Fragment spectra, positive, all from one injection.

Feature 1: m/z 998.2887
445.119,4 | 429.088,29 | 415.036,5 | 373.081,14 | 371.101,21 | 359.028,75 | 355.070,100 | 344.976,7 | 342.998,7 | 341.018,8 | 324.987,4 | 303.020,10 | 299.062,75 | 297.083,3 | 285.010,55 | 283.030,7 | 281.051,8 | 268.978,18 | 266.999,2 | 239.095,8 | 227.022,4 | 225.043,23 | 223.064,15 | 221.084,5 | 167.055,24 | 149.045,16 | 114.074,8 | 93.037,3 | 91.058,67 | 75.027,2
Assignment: Likely siloxane background ion. Estimated probability 0.95. Retention 764 s.

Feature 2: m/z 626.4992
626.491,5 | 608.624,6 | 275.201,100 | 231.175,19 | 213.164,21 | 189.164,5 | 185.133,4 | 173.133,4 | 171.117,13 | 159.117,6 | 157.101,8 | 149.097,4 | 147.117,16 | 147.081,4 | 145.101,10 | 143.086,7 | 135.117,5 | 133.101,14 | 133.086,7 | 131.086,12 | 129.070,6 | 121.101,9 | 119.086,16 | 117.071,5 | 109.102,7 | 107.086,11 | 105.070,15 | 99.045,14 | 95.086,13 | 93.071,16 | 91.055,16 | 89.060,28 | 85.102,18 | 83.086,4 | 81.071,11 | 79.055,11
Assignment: Candidate ion formulas, none certain: C36H68NO7+ (92% of fragment height). If C36H68NO7+: assigned ions: 275.201 C18H27O2+, 231.175 C16H23O+, 213.164 C16H21+, 189.164 C14H21+, 185.133 C14H17+, 173.133 C13H17+, 171.117 C13H15+, 159.117 C12H15+, 157.101 C12H13+, 149.097 C10H13O+, 147.117 C11H15+, 145.101 C11H13+, 143.086 C11H11+, 135.117 C10H15+, 133.101 C10H13+, 131.086 C10H11+, 129.070 C10H9+, 121.101 C9H13+, 119.086 C9H11+, 117.071 C9H9+, 109.102 C8H13+, 107.086 C8H11+, 105.070 C8H9+, 99.045 C5H7O2+, 95.086 C7H11+, 93.071 C7H9+, 91.055 C7H7+, 85.102 C6H13+, 83.086 C6H11+, 81.071 C6H9+, 79.055 C6H7+. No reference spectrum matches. Retention 731 s.

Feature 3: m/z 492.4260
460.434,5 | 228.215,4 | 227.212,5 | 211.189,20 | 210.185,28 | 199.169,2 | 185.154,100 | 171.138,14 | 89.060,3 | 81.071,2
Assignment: Candidate ion formulas, none certain: C27H58NO6+ (67% of fragment height). The first would be C27H54O6 as [M+NH4]+. If C27H58NO6+: main product ions: 210.185 C13H24NO+, 185.154 C11H21O2+, 171.138 C10H19O2+. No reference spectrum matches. Retention 716 s.

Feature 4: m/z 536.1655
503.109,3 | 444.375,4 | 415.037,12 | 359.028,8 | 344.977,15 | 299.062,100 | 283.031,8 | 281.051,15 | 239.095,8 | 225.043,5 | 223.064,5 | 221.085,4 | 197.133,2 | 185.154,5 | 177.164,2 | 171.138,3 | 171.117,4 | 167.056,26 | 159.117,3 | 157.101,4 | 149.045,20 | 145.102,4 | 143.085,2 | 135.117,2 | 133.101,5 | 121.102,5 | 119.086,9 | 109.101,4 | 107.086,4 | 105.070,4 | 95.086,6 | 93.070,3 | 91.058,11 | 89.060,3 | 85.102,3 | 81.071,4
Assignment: Low-mass fragments fit 149.045 C5H9O5+, 133.101 C10H13+, 119.086 C9H11+, 95.086 C7H11+. Formula: undetermined. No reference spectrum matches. Retention 708 s.

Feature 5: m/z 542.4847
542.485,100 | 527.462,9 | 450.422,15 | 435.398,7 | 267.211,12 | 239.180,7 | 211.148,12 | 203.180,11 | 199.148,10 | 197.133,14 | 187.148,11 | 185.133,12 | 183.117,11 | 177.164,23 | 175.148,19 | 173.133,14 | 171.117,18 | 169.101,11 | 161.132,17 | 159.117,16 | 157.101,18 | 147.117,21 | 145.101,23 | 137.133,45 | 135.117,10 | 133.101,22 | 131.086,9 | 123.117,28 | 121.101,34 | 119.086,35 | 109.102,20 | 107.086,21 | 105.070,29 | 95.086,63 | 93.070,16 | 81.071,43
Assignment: Low-mass fragments fit 173.133 C13H17+, 169.101 C13H13+, 161.132 C12H17+, 159.117 C12H15+, 157.101 C12H13+, 147.117 C11H15+, 145.101 C11H13+, 137.133 C10H17+, 135.117 C10H15+, 133.101 C10H13+, 131.086 C10H11+, 123.117 C9H15+, 121.101 C9H13+, 119.086 C9H11+, 109.102 C8H13+, 107.086 C8H11+, 105.070 C8H9+, 95.086 C7H11+, 93.070 C7H9+, 81.071 C6H9+. Formula: undetermined. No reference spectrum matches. Retention 701 s.

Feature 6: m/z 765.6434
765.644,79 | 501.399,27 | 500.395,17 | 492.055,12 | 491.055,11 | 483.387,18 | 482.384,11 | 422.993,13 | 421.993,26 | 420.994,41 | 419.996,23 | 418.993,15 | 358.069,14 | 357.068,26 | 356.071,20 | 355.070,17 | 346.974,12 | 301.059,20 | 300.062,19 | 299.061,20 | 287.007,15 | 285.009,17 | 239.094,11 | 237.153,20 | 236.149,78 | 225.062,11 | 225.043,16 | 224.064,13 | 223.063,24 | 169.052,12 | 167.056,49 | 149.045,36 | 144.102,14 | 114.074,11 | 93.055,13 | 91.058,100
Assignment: Low-mass fragments fit 149.045 C5H9O5+, 144.102 C7H14NO2+, 93.055 C3H9O3+. Formula: undetermined. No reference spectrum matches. Retention 718 s.

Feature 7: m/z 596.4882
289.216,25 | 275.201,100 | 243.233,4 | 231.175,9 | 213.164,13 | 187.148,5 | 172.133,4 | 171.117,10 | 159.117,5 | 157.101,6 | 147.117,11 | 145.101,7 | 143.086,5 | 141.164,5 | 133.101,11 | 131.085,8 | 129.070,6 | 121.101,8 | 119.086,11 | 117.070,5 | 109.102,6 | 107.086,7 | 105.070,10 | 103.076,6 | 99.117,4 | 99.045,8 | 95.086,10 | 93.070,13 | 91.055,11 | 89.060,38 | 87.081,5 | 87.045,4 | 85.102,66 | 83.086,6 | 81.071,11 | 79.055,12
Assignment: Ion C35H66NO6+, likely [M+NH4]+ of C35H62O6; structure open. Estimated probability 0.78. Retention 761 s.
Assigned peaks: 79.055 C6H7+ | 81.071 C6H9+ | 83.086 C6H11+ | 85.102 C6H13+ | 87.081 C5H11O+ | 91.055 C7H7+ | 93.070 C7H9+ | 95.086 C7H11+ | 99.045 C5H7O2+ | 103.076 C5H11O2+ | 105.070 C8H9+ | 107.086 C8H11+ | 109.102 C8H13+ | 117.070 C9H9+ | 119.086 C9H11+ | 121.101 C9H13+ | 129.070 C10H9+ | 131.085 C10H11+ | 133.101 C10H13+ | 141.164 C10H21+ | 143.086 C11H11+ | 145.101 C11H13+ | 147.117 C11H15+ | 157.101 C12H13+ | 159.117 C12H15+ | 171.117 C13H15+ | 172.133 C9H18NO2+ | 187.148 C14H19+ | 213.164 C16H21+ | 231.175 C16H23O+ | 243.233 C15H31O2+ | 275.201 C18H27O2+ | 289.216 C19H29O2+

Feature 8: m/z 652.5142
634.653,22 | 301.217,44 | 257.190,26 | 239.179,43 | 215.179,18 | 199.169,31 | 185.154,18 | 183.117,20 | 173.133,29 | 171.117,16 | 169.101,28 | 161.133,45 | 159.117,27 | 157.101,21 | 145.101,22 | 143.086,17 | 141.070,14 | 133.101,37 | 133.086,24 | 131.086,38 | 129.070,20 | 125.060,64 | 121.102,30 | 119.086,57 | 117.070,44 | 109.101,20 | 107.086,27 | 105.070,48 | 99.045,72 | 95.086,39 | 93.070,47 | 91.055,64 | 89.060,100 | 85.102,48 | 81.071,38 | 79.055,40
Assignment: Low-mass fragments fit 173.133 C13H17+, 171.117 C13H15+, 169.101 C13H13+, 161.133 C12H17+, 143.086 C11H11+, 141.070 C11H9+, 133.101 C10H13+, 133.086 C6H13O3+, 131.086 C10H11+, 129.070 C10H9+, 125.060 C7H9O2+, 121.102 C9H13+, 119.086 C9H11+, 117.070 C9H9+, 109.101 C8H13+, 107.086 C8H11+, 105.070 C8H9+, 99.045 C5H7O2+, 95.086 C7H11+, 93.070 C7H9+, 91.055 C7H7+, 89.060 C4H9O2+, 85.102 C6H13+, 81.071 C6H9+, 79.055 C6H7+. Possible markers: 133.086 (polyethylene glycol unit), 91.055 (benzyl or tropylium), 89.060 (polyethylene glycol unit). Formula: undetermined. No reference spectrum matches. Retention 739 s.

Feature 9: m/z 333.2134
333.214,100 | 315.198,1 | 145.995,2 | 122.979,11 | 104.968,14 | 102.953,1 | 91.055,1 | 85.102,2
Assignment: Low-mass fragments fit 91.055 C7H7+, 85.102 C6H13+. Formula: undetermined. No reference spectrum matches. Retention 707 s.

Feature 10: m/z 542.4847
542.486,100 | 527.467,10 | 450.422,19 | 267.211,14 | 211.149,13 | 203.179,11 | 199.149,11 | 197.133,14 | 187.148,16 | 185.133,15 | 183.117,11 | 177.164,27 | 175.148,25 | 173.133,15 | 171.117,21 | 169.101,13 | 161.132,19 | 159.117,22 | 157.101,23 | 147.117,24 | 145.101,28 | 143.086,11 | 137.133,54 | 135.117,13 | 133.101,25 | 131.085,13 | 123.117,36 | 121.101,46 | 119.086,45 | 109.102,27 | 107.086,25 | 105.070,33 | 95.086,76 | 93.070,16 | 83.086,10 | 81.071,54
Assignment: Low-mass fragments fit 173.133 C13H17+, 171.117 C13H15+, 159.117 C12H15+, 157.101 C12H13+, 147.117 C11H15+, 145.101 C11H13+, 143.086 C11H11+, 137.133 C10H17+, 135.117 C10H15+, 133.101 C10H13+, 131.085 C10H11+, 123.117 C9H15+, 121.101 C9H13+, 119.086 C9H11+, 109.102 C8H13+, 107.086 C8H11+, 105.070 C8H9+, 95.086 C7H11+, 93.070 C7H9+, 83.086 C6H11+, 81.071 C6H9+. Formula: undetermined. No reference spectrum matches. Retention 763 s.

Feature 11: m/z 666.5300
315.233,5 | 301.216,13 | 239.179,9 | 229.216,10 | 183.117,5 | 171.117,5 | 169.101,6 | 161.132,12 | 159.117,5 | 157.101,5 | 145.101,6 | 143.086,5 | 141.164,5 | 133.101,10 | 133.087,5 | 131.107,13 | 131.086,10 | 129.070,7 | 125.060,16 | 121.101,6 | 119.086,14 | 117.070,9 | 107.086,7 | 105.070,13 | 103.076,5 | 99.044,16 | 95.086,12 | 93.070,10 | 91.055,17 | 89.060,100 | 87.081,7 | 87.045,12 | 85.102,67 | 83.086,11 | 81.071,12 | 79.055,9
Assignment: Candidate ion formulas, none certain: C39H72NO7+ (92% of fragment height). If C39H72NO7+: fragments: 315.233 C21H31O2+, 301.216 C20H29O2+, 239.179 C18H23+, 229.216 C14H29O2+, 183.117 C14H15+, 171.117 C13H15+, 169.101 C13H13+, 161.132 C12H17+, 159.117 C12H15+, 157.101 C12H13+, 145.101 C11H13+, 143.086 C11H11+, 141.164 C10H21+, 133.101 C10H13+, 131.107 C7H15O2+, 131.086 C10H11+, 129.070 C10H9+, 125.060 C7H9O2+, 121.101 C9H13+, 119.086 C9H11+, 117.070 C9H9+, 107.086 C8H11+, 105.070 C8H9+, 103.076 C5H11O2+, 99.044 C5H7O2+, 95.086 C7H11+, 93.070 C7H9+, 91.055 C7H7+, 87.081 C5H11O+, 87.045 C4H7O2+, 85.102 C6H13+, 83.086 C6H11+, 81.071 C6H9+, 79.055 C6H7+. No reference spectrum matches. Retention 760 s.

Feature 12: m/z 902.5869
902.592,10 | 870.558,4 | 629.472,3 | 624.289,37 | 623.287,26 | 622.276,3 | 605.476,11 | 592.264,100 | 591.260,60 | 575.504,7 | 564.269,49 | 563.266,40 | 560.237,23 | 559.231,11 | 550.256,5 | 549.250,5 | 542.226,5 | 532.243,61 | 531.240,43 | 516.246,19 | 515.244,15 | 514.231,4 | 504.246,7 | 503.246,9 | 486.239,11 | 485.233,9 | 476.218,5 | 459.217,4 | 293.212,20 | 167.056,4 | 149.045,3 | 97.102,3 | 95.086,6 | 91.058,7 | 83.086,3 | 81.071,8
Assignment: The ion is C56H77N4O6+. What was isolated is the M+1 isotope of that ion. Retention 759 s.

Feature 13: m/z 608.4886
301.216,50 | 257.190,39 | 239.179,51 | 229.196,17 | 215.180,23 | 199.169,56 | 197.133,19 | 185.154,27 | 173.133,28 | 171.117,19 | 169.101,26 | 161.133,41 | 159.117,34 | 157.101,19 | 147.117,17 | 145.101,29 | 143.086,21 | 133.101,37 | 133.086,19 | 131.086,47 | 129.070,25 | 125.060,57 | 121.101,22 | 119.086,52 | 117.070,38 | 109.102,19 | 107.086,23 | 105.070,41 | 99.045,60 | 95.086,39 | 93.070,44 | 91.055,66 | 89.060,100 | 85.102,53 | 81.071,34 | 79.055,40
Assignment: Low-mass fragments fit 173.133 C13H17+, 171.117 C13H15+, 169.101 C13H13+, 161.133 C12H17+, 159.117 C12H15+, 157.101 C12H13+, 147.117 C11H15+, 145.101 C11H13+, 143.086 C11H11+, 133.101 C10H13+, 133.086 C6H13O3+, 131.086 C10H11+, 129.070 C10H9+, 125.060 C7H9O2+, 121.101 C9H13+, 119.086 C9H11+, 117.070 C9H9+, 109.102 C8H13+, 107.086 C8H11+, 105.070 C8H9+, 99.045 C5H7O2+, 95.086 C7H11+, 93.070 C7H9+, 91.055 C7H7+, 89.060 C4H9O2+, 85.102 C6H13+, 81.071 C6H9+. Possible markers: 133.086 (polyethylene glycol unit), 91.055 (benzyl or tropylium), 89.060 (polyethylene glycol unit). Formula: undetermined. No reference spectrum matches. Retention 743 s.

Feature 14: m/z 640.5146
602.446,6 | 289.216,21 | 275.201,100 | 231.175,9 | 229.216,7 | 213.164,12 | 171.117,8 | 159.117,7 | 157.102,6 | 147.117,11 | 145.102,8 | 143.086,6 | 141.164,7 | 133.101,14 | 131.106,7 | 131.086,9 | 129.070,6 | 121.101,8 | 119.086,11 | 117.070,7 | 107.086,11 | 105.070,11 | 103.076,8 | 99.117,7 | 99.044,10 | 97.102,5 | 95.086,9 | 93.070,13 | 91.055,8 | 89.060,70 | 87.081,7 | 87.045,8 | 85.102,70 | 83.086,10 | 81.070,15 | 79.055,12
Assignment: Candidate ion formulas, none certain: C37H70NO7+ (96% of fragment height). If C37H70NO7+: fragments: 289.216 C19H29O2+, 275.201 C18H27O2+, 231.175 C16H23O+, 229.216 C14H29O2+, 213.164 C16H21+, 171.117 C13H15+, 159.117 C12H15+, 157.102 C12H13+, 147.117 C11H15+, 145.102 C11H13+, 143.086 C11H11+, 141.164 C10H21+, 133.101 C10H13+, 131.106 C7H15O2+, 131.086 C10H11+, 129.070 C10H9+, 121.101 C9H13+, 119.086 C9H11+, 117.070 C9H9+, 107.086 C8H11+, 105.070 C8H9+, 103.076 C5H11O2+, 99.117 C7H15+, 99.044 C5H7O2+, 97.102 C7H13+, 95.086 C7H11+, 93.070 C7H9+, 91.055 C7H7+, 87.081 C5H11O+, 87.045 C4H7O2+, 85.102 C6H13+, 83.086 C6H11+, 81.070 C6H9+, 79.055 C6H7+. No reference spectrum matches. Retention 754 s.

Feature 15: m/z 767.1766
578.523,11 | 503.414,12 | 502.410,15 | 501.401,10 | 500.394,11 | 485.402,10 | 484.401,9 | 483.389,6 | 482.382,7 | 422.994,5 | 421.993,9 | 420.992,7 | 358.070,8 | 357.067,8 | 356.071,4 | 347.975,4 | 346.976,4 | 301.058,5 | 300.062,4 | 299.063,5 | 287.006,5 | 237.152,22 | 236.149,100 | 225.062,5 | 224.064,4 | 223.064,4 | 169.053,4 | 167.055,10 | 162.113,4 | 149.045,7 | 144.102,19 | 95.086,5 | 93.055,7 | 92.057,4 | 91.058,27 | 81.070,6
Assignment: Low-mass fragments fit 149.045 C5H9O5+, 144.102 C7H14NO2+, 95.086 C7H11+, 93.055 C3H9O3+, 81.070 C6H9+. Formula: undetermined. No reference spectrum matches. Retention 714 s.

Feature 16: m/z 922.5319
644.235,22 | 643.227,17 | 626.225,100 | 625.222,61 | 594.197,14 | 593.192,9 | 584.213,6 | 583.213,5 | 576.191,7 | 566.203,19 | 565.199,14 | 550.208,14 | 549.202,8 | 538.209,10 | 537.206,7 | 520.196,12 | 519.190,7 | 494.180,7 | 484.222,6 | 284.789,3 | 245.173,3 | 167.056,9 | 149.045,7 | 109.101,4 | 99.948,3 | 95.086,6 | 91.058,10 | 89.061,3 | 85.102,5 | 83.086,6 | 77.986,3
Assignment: Low-mass fragments fit 149.045 C5H9O5+, 95.086 C7H11+, 83.086 C6H11+. Formula: undetermined. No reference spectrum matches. Retention 750 s.

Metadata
Source given for the study: environmental samples
Instrument: Q Exactive
Preparation in this study: Seawater dissolved organic matter extracted on PPL solid-phase cartridges; analysed by LC-MS/MS on a Q Exactive.
This injection: extract: PPL solid phase extraction; setting: coastal survey (SMART); material: seawater dissolved organic matter (PPL extract)
Study: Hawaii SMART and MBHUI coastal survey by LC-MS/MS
Keywords: DOM, Hawaii, Non-targeted LC-MS/MS
